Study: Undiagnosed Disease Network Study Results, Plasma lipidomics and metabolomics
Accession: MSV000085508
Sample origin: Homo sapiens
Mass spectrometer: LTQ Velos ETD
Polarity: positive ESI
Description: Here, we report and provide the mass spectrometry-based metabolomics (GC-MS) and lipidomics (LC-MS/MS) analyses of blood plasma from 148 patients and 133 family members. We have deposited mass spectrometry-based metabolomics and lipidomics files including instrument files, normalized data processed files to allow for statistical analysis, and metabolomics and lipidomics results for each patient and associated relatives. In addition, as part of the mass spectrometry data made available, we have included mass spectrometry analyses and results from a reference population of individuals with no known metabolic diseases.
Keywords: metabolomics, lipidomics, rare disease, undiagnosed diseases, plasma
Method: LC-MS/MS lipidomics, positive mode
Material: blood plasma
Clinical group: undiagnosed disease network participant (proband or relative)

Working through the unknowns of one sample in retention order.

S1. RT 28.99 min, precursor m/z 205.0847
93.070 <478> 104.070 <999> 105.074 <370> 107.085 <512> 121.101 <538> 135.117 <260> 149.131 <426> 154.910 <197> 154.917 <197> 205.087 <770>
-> The ion is C12H13O3+. This scan alone may not settle the call.

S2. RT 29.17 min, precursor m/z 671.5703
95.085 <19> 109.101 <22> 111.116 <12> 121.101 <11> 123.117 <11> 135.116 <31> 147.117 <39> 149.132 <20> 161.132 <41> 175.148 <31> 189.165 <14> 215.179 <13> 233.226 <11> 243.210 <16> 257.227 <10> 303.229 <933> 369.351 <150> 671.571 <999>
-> A weak lead: CE 18:2, C45H76O2, [M+Na]+.
Fragment ions: 671.571 C45H76NaO2+ (precursor) | 369.351 C27H45+ | 303.229 C18H32NaO2+ | 161.132 C12H17+ | 147.117 C11H15+

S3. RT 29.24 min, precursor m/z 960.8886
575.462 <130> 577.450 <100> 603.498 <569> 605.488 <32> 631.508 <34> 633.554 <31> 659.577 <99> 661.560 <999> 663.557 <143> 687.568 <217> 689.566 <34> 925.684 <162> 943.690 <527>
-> Best ion formula, uncertain: C61H118NO6+. Some main peaks are unassigned, so the spectrum may be mixed.
